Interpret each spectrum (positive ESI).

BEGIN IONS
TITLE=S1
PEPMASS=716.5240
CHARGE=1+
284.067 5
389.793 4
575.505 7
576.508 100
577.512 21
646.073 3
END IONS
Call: Best ion formula, uncertain: C39H75NO8P+. tR 26.1 min.

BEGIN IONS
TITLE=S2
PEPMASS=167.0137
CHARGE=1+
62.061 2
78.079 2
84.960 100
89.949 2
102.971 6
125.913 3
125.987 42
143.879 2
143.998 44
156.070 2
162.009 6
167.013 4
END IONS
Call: Likely inorganic or metal-containing ion. Confidence 0.80. tR 26.2 min.

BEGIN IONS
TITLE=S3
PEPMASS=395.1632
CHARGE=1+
95.107 5
133.065 45 C9H9O+
188.845 5
204.846 7
251.144 100 C18H19O+
252.147 16
257.732 5
273.128 11 C20H17O+
284.067 23
290.042 5
300.937 6
323.780 6
335.174 8
348.214 6
373.449 11
376.850 5
389.772 10
389.792 14
END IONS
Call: Best ion formula, uncertain: C21H28ClO5+. Confidence 0.64. tR 26.4 min.
Chance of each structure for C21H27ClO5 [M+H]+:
- Loteprednol, CC12C=CC(=O)C=C1CCC1C2C(O)CC2(C)C1CCC2(O)C(=O)OCCl 38%
- other 62%

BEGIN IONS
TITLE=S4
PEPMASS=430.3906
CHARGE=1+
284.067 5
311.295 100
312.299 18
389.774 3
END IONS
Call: Formula candidates: C25H52NO4+ 0.13. tR 26.4 min.

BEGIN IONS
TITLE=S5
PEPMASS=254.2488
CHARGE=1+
63.096 7
66.958 6
79.060 6
89.949 9
113.054 7
121.075 8
135.117 11 C10H15+
149.133 17
151.938 7
163.149 11
207.767 7
219.211 100 C16H27+ loss of H2O + NH3
END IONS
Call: Best ion formula, uncertain: C16H32NO+. Confidence 0.84. tR 26.5 min.

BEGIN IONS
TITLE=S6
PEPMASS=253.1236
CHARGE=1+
72.049 5
81.085 5
89.949 8
105.034 27 C7H5O+
126.962 5
127.882 6
133.065 49 C9H9O+
147.045 100 C9H7O2+
148.048 9
175.076 11 C11H11O2+ loss of C6H6
186.152 5
189.125 5
210.892 4
243.985 5
249.983 5
END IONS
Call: Ion C17H17O2+, likely [M+H]+ of C17H16O2; structure open. Confidence 0.72. tR 27.0 min.

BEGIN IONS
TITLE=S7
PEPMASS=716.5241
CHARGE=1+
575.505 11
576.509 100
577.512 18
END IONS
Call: Composition C39H75NO8P+; not identified further. This scan alone may not settle the call. tR 27.4 min.

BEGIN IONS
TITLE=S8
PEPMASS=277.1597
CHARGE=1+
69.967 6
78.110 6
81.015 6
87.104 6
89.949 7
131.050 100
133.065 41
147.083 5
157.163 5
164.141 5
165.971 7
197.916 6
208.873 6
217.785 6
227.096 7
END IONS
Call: Formula candidates: C20H21O+ 0.65. Under C20H21O+: fragments: 133.065 C9H9O+, 131.050 C9H7O+. tR 27.7 min.

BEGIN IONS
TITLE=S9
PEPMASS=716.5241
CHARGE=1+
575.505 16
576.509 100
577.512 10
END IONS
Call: Composition C39H75NO8P+; not identified further. This scan alone may not settle the call. tR 28.0 min.

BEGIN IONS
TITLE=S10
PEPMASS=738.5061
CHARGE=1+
205.834 3
254.911 3
273.764 3
284.067 8 C10H16NNaO5P+
299.143 3
341.663 3
373.441 3
389.784 6
442.459 3
448.699 3
575.507 11 C37H67O4+
576.507 4
597.487 100
598.490 37
615.495 7 C37H68NaO5+
616.562 3
617.324 4
646.127 7
646.359 4
695.464 75 C37H69NaO8P+ loss of C2H5N
696.466 23
715.947 3
END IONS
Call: Probably PE 34:2, C39H74NO8P, as [M+Na]+. This ion alone may not settle the call. Confidence 0.86. tR 28.1 min.

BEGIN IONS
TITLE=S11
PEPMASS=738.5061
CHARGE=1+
284.067 7 C10H16NNaO5P+
373.447 2
379.327 2
384.396 2
389.764 3
389.798 5
413.207 4
418.665 2
437.883 2
448.714 3
448.779 2
574.723 2
575.506 11 C37H67O4+
576.508 4
597.487 100
598.490 37
615.497 6 C37H68NaO5+
617.330 3
646.143 4
695.464 71 C37H69NaO8P+ loss of C2H5N
696.467 24
END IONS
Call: Ion C39H74NNaO8P+, likely [M+Na]+ of C39H74NO8P; structure open. Class: Glycerophospholipids. Confidence 0.87. tR 28.7 min.

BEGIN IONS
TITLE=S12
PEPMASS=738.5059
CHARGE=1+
284.067 6 C10H16NNaO5P+
389.751 4
389.776 2
413.209 2
575.504 10
576.509 6
597.487 100 C37H66NaO4+
598.490 42
599.497 4
615.496 5 C37H68NaO5+
616.501 2
646.103 3
695.464 79 C37H69NaO8P+ loss of C2H5N
696.467 26
697.469 6
END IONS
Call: Ion C39H74NNaO8P+, likely [M+Na]+ of C39H74NO8P; structure open. Class: Glycerophospholipids. Confidence 0.88. tR 29.3 min.

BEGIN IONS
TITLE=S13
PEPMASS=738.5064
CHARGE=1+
284.067 6 C10H16NNaO5P+
389.777 4
418.714 2
472.690 3
575.506 9 C37H67O4+
576.509 3
597.487 100
598.490 34
615.495 5 C37H68NaO5+
645.995 4
695.464 68 C37H69NaO8P+ loss of C2H5N
696.468 21
END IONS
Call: Ion C39H74NNaO8P+, likely [M+Na]+ of C39H74NO8P; structure open. Class: Glycerophospholipids. Confidence 0.88. tR 30.2 min.

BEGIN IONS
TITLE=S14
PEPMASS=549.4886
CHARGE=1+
143.879 6
162.083 6
197.202 7
219.211 20 C16H27+
232.969 6
237.222 100 C16H29O+
238.222 7
239.238 17 C16H31O+
250.001 7
257.296 9
284.067 24
302.972 8
361.699 7
379.880 6
389.765 17
389.809 8
437.238 7
448.526 7
449.310 7
472.661 11
475.452 15 C32H59O2+ loss of C3H6O2
516.249 6
END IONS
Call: Best ion formula, uncertain: C35H65O4+. Confidence 0.78. tR 30.6 min.

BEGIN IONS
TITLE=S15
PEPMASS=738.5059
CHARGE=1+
228.750 2
257.316 2
284.067 8 C10H16NNaO5P+
308.062 2
389.736 3
389.765 4
389.794 2
476.385 2
520.172 2
575.504 12
576.509 3
597.487 100
598.117 2
598.490 31
615.500 4
646.055 4
695.464 65 C37H69NaO8P+ loss of C2H5N
696.467 20
END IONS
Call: Ion C39H74NNaO8P+, likely [M+Na]+ of C39H74NO8P; structure open. Confidence 0.87. tR 30.8 min.

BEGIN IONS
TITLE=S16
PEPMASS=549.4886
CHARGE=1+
219.212 17 C16H27+
234.227 5
237.222 100 C16H29O+
239.238 23 C16H31O+
257.246 7
257.713 5
274.901 5
284.068 17
288.277 6
293.248 8 C19H33O2+
324.819 5
335.164 6
387.114 5
389.762 13
418.665 7
475.451 12 C32H59O2+ loss of C3H6O2
494.096 5
517.256 5
END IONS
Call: Best ion formula, uncertain: C35H65O4+. This scan alone may not settle the call. Confidence 0.74. tR 31.1 min.

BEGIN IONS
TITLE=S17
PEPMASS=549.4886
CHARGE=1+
155.801 5
202.949 5
207.768 7
219.211 21 C16H27+
237.222 100 C16H29O+
239.237 19 C16H31O+
257.163 6
257.197 5
284.066 18
293.248 12 C19H33O2+
335.206 6
389.722 5
389.749 10
389.788 10
418.713 7
430.083 5
448.664 7
475.453 15 C32H59O2+ loss of C3H6O2
495.371 5
528.662 5
545.283 5
546.133 6
END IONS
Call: Best ion formula, uncertain: C35H65O4+. Confidence 0.84. tR 31.9 min.

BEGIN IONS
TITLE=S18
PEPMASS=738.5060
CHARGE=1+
284.066 11 C10H16NNaO5P+
301.024 4
310.093 3
323.134 3
329.664 7
332.779 4
389.789 9
418.711 4
472.676 4
537.796 4
575.507 12 C37H67O4+
576.507 5
597.487 100
598.490 30
601.761 3
615.447 4
615.502 6
617.451 7 C32H67NaO7P+
646.141 8
695.464 74 C37H69NaO8P+ loss of C2H5N
696.466 21
730.356 4
END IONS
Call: Ion C39H74NNaO8P+, likely [M+Na]+ of C39H74NO8P; structure open. Confidence 0.85. tR 32.1 min.

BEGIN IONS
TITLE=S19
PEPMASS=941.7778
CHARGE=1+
284.066 4
337.236 15 C18H34NaO4+
338.240 2
339.252 18 C18H36NaO4+
340.255 5
379.284 2
389.774 4
625.518 3
641.514 3
646.042 3
655.493 9 C39H68NaO6+
656.497 5
657.508 58 C39H70NaO6+
658.512 33
659.522 100 C39H72NaO6+
660.527 27
685.465 3
END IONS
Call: Best ion formula, uncertain: C57H106NaO8+. tR 32.4 min.

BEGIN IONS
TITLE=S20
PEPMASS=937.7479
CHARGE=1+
284.067 15
323.373 5
333.205 5 C18H30NaO4+
335.221 9
337.235 7 C18H34NaO4+
339.252 13 C18H36NaO4+
389.737 5
389.762 8
418.686 5
472.659 5
533.610 5
537.787 5
639.493 7
640.500 8
641.507 6
645.956 9
653.477 33 C39H66NaO6+
654.480 16
655.491 47 C39H68NaO6+
656.495 14
657.507 100 C39H70NaO6+
658.510 36
END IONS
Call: Best ion formula, uncertain: C57H102NaO8+. tR 33.0 min.

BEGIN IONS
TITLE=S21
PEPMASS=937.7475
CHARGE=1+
284.066 14
333.205 5
335.221 7 C18H32NaO4+
337.235 8 C18H34NaO4+
339.251 16 C18H36NaO4+
389.729 6
389.743 6
389.784 5
639.495 8 C39H68NaO5+
640.501 6
641.512 6 C39H70NaO5+
645.958 9
653.475 29 C39H66NaO6+
654.479 16
655.491 46 C39H68NaO6+
656.497 20
657.507 100
658.510 34
788.993 5
809.583 5
840.255 5
840.458 5
END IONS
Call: Best ion formula, uncertain: C57H102NaO8+. tR 33.8 min.

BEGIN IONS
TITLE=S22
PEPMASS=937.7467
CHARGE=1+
284.067 13
335.219 9 C18H32NaO4+
337.236 9 C18H34NaO4+
339.251 12 C18H36NaO4+
389.768 7
389.789 8
418.699 6
448.745 4
638.483 5
639.494 16
640.497 7
641.513 9
646.187 6
653.475 44 C39H66NaO6+
654.478 20
655.490 58 C39H68NaO6+
656.492 22
657.506 100 C39H70NaO6+
658.508 34
759.557 4
780.872 4
840.460 7
END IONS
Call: Best ion formula, uncertain: C57H102NaO8+. tR 34.9 min.

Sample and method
Organism: Pseudomonas
Preparation in this study: Bacterial isolates cultured, extracted, and analysed by LC-MS on a Thermo Exactive mass spectrometer with Dionex UltiMate 3000 U-HPLC.
Strain: KRD198
Dataset: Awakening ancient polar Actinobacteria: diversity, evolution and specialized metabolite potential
